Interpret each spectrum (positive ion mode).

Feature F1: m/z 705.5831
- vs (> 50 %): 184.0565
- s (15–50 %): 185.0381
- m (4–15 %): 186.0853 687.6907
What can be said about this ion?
Ion formula probably C47H77O4+. This scan alone may not settle the call. Much of the strong signal is not assigned to this ion. RT = 18.6 min

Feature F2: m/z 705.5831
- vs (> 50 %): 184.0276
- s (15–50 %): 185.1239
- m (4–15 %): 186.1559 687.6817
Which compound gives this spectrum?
Ion formula probably C47H77O4+. This scan alone may not settle the call. Much of the strong signal is not assigned to this ion. RT = 18.4 min

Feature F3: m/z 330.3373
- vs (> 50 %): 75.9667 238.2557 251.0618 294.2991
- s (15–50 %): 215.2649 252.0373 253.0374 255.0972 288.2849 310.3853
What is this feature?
Ion formula probably C20H44NO2+. Much of the strong signal is not assigned to this ion. RT = 18.2 min

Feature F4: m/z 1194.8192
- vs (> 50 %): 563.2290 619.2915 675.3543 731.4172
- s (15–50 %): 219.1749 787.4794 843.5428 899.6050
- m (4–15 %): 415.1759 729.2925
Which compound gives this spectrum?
Ion formula probably C73H112NO12+. RT = 18.9 min.
Peak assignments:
  899.6050 C56H83O9+
  843.5428 C52H75O9+
  787.4794 C48H67O9+
  731.4172 C44H59O9+
  729.2925 C41H45O12+
  675.3543 C40H51O9+
  415.1759 C23H27O7+
  219.1749 C15H23O+

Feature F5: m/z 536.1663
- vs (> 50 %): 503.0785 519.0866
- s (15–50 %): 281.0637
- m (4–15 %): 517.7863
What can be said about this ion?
Likely siloxane background ion. This scan alone may not settle the call. RT = 18.9 min

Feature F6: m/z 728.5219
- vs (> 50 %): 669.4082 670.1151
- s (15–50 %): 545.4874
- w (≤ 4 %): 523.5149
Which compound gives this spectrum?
Ion formula probably C38H76NNaO8P+. This scan alone may not settle the call. Much of the strong signal is not assigned to this ion. RT = 18.3 min

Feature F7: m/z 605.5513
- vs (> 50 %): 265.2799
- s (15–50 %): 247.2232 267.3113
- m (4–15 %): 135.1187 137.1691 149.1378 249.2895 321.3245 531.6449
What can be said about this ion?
Ion formula probably C39H73O4+. Much of the strong signal is not assigned to this ion. RT = 18.9 min

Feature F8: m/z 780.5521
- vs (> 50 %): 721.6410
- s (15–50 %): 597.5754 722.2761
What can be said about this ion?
Ion formula probably C42H80NNaO8P+. Much of the strong signal is not assigned to this ion. RT = 18.9 min

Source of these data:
Organism or sample type: Homo sapiens
Mass spectrometer: LTQ Orbitrap Velos
Preparation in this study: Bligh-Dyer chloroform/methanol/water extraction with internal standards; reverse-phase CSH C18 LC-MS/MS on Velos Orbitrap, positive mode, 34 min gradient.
Run details: strain: HEK293T; time: 48 h; material: cells
Data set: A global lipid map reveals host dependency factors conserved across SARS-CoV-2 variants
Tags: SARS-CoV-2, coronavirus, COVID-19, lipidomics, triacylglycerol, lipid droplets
